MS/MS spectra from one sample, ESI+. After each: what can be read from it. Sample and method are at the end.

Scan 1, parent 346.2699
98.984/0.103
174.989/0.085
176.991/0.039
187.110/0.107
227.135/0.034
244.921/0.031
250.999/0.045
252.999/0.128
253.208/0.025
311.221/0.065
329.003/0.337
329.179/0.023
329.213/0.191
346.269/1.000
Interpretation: Ion formula probably C20H37NNaO2+. Another ion of the same compound would help confirm this. RT 1.4 min.

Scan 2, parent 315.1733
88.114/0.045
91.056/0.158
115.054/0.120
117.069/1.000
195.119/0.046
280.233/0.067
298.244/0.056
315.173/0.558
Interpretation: Formula candidates: C15H27N2O3S+, score 0.10. Fragments with one fitting formula: 117.069 C9H9+, 115.054 C9H7+. RT 1.5 min.

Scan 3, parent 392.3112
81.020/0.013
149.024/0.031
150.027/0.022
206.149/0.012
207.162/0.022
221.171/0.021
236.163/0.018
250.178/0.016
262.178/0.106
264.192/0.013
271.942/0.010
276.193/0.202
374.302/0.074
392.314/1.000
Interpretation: Formula candidates: C19H42N3O5+, score 0.75. If right, neutral C19H41N3O5, [M+H]+. Assuming C19H42N3O5+: peaks explained: 374.302 C19H40N3O4+, 206.149 C8H20N3O3+, 149.024 C8H5O3+. Neutral losses: H2O to 374.302. RT 1.8 min.

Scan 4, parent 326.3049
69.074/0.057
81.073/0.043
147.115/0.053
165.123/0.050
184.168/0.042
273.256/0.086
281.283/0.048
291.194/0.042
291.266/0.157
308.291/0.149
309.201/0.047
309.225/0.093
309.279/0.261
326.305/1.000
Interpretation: Composition C20H40NO2+; not identified further. RT 1.8 min.

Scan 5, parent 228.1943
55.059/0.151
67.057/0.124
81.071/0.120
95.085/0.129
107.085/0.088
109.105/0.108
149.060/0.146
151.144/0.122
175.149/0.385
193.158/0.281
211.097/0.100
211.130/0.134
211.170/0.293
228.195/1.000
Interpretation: Composition C13H26NO2+; not identified further. RT 2.2 min.

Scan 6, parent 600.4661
89.063/0.015
133.087/0.038
177.115/0.024 C11H15NO+•
184.073/0.027 C9H12O4+•
415.252/0.089 C18H39O10+
437.200/0.026
459.257/0.013
466.205/0.014
518.319/0.104
539.207/0.023
539.412/0.015 C28H59O9+ loss of C2H7NO
583.440/0.154 C30H63O10+ loss of NH3
598.541/0.017
600.464/1.000 C30H66NO10+ (precursor)
Interpretation: Composition C30H66NO10+; not identified further. Likely class: Organooxygen compounds. A better scan would help confirm this. RT 1.6 min.

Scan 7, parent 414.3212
88.113/0.108
89.061/0.051
100.113/0.075
121.066/0.100
133.085/0.054
165.090/0.127 C10H13O2+
209.115/0.046
271.152/0.733 C14H23O5+
397.293/1.000 C23H41O5+ loss of NH3
414.322/0.824 C23H44NO5+ (precursor)
Interpretation: Composition C23H44NO5+; not identified further. A better scan would help confirm this. RT 1.5 min.

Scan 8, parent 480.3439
308.293/0.088 C20H38NO+
339.289/1.000 C21H39O3+
419.255/0.059
462.299/0.345
Interpretation: Ion formula probably C24H51NO6P+. RT 1.8 min.

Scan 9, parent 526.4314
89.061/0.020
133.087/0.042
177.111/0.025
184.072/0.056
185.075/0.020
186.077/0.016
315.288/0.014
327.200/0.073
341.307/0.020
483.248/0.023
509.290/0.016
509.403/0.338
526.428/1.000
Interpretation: Neutral losses: NH3 to 509.403. RT 1.6 min.

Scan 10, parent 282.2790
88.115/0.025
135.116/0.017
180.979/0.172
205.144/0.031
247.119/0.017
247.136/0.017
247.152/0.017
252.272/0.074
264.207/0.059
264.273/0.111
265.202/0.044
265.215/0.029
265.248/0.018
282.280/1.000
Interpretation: Ion formula probably C18H36NO+. Possibly formed in the source. RT 1.6 min.

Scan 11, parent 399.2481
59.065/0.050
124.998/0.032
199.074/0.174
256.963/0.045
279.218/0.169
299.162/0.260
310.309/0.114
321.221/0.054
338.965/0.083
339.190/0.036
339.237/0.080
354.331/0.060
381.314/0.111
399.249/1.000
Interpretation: Tentatively Tri(butoxyethyl)phosphate, CCCCOCCOP(=O)(OCCOCCCC)OCCOCCCC (C18H39O7P, [M+H]+). RT 2.3 min.

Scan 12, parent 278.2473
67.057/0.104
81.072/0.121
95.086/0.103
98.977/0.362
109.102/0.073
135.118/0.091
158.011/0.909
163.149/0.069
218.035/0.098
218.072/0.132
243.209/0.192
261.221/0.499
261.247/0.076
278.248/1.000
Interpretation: Ion formula probably C18H32NO+. RT 1.7 min.

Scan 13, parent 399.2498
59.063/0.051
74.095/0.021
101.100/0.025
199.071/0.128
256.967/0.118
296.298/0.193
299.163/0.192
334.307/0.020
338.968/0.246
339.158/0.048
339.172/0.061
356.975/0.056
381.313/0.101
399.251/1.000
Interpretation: Composition C18H40O7P+; not identified further. A better scan would help confirm this. RT 1.4 min.

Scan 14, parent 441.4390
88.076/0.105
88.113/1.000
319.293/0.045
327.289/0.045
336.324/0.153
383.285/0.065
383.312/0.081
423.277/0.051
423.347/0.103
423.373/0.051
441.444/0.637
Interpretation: Formula candidates: C27H57N2O2+, score 0.14. Fragments with one fitting formula: 88.113 C5H14N+, 88.076 C4H10NO+. RT 1.8 min.

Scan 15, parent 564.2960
119.085/0.303 C9H11+
133.064/0.043 C9H9O+
279.120/0.056
413.182/0.048
413.201/0.071
547.269/1.000 C33H39O7+ loss of NH3
564.295/0.751 C33H42NO7+ (precursor)
Interpretation: Ion formula probably C33H42NO7+. RT 1.4 min.

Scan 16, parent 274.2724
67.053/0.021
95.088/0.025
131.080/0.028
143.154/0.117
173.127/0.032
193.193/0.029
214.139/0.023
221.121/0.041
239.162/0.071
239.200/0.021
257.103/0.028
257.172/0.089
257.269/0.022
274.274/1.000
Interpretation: Ion formula probably C16H36NO2+. A better scan would help confirm this. RT 2.2 min.

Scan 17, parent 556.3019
340.292/0.046
371.225/0.041
415.283/1.000 C26H39O4+
556.300/0.852 C28H47NO8P+ (precursor)
Interpretation: Ion formula probably C28H47NO8P+. Likely class: Glycerophospholipids. RT 1.4 min.

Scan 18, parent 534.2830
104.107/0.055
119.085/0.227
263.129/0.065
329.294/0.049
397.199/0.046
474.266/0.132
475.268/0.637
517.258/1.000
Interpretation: Formula candidates: C24H44N3O8S+, score 0.45. Neutral losses: NH3 to 517.258. Fragments with one fitting formula: 119.085 C9H11+, 104.107 C5H14NO+. RT 1.8 min.

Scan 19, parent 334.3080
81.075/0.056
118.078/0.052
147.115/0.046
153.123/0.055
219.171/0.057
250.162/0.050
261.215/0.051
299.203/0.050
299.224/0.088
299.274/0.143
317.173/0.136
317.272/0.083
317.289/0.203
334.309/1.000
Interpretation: Composition C22H40NO+; not identified further. A better scan would help confirm this. RT 1.6 min.

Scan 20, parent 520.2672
105.071/0.093
119.086/0.097 C9H11+
249.112/0.092 C14H17O4+
369.175/0.048
383.185/0.097 C23H27O5+
461.258/0.057
503.242/1.000 C31H35O6+ loss of NH3
520.267/0.144 C31H38NO6+ (precursor)
Interpretation: Ion formula probably C31H38NO6+. RT 1.6 min.

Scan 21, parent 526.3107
155.012/0.080
327.201/0.069
341.304/0.992 C21H41O3+
354.301/0.074 C21H40NO3+
385.269/0.086 C18H42O6P+
421.272/0.322 C21H42O6P+
508.301/0.332 C24H47NO8P+ loss of H2O
509.407/0.075
526.314/1.000 C24H49NO9P+ (precursor)
Interpretation: A weak lead: LPS 18:0, C24H48NO9P, [M+H]+. RT 1.8 min.

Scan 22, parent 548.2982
119.085/0.227 C9H11+
133.064/0.057 C9H9O+
263.126/0.089 C15H19O4+
307.117/0.042 C16H19O6+
397.196/0.113
411.178/0.050 C24H27O6+
531.271/1.000 C33H39O6+ loss of NH3
548.299/0.307 C33H42NO6+ (precursor)
Interpretation: Ion C33H42NO6+, likely [M+NH4]+ of C33H38O6; structure open. RT 2.2 min.

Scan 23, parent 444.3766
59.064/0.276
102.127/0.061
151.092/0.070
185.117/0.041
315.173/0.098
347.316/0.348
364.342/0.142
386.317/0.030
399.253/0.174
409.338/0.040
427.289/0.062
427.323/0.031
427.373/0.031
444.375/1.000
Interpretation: Neutral losses: H2O + NH3 to 409.338. Fragments with one fitting formula: 102.127 C6H16N+. RT 1.4 min.

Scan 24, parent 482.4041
89.060/0.053
133.086/0.077
177.111/0.054
209.024/0.027
223.062/0.024
225.062/0.029
281.050/0.024
283.052/0.036
283.175/0.130 C12H27O7+
421.352/0.026 C23H49O6+ loss of C2H7NO
465.127/0.026
465.377/0.563 C25H53O7+ loss of NH3
482.405/1.000 C25H56NO7+ (precursor)
Interpretation: Ion C25H56NO7+, likely [M+NH4]+ of C25H52O7; structure open. A better scan would help confirm this. RT 2.1 min.
Ranked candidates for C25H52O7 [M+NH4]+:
- 23% CCCCCCCCCCCCCOCCOCCOCCOCCOCCOCCO
- 4% CCCCCCCCCCCC(C)OCCOCCOCCOCCOCCOCCO (in silico)
- 73% other

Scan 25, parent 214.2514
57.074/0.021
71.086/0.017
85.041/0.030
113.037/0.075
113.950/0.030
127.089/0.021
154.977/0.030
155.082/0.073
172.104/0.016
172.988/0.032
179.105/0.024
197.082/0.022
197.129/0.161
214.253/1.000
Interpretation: Ion formula probably C14H32N+. This spectrum alone may not be enough to confirm it. RT 1.6 min.

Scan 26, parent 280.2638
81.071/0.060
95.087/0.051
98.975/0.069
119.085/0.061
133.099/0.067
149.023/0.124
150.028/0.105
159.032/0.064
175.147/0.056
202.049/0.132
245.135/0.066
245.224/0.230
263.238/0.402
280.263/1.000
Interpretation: Ion formula probably C18H34NO+. RT 2.1 min.

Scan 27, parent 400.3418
60.084/0.018
85.030/0.151
144.101/0.020 C7H14NO2+
239.236/0.030 C16H31O+
341.268/0.142 C20H37O4+ loss of C3H9N
400.341/1.000 C23H46NO4+ (precursor)
Interpretation: Composition C23H46NO4+; not identified further. Likely class: Fatty Acyls. RT 1.5 min.

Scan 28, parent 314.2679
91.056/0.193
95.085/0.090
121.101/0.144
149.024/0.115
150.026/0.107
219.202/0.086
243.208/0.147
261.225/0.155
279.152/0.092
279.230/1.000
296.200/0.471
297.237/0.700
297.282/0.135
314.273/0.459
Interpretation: Neutral losses: H2O + NH3 to 279.230. Fragments with one fitting formula: 95.085 C7H11+. RT 2.3 min.

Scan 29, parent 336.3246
55.058/0.022
59.065/0.122
81.070/0.028 C6H9+
83.088/0.021
95.086/0.025 C7H11+
133.102/0.030
135.117/0.023 C10H15+
151.096/0.032
161.130/0.023
219.210/0.028 C16H27+
268.278/0.020
301.289/0.103 C22H37+ loss of H2O + NH3
319.297/0.376 C22H39O+ loss of NH3
336.324/1.000 C22H42NO+ (precursor)
Interpretation: Composition C22H42NO+; not identified further. A better scan would help confirm this. RT 1.8 min.

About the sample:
Species: Homo sapiens
Study design: Glioblastoma stem-like cells (GSC 8-11) were transduced with lentiviral shRNA against ACADM (two hairpins) or a scrambled control to see how lipid levels change when ACADM is knocked down. Each sample was split into four replicates for lipidomics.
This injection: material: cultured cells; genotype: ACADM knockdown (shACADM6); strain: GSC 8-11
Data set: Metabolomics Workbench ST000819 - GNPS - Looking for changes in lipid levels with knock out of ACADM (shACADM) (part II)
Tags: Metabolomics Workbench, ST000819, MS analysis
MassIVE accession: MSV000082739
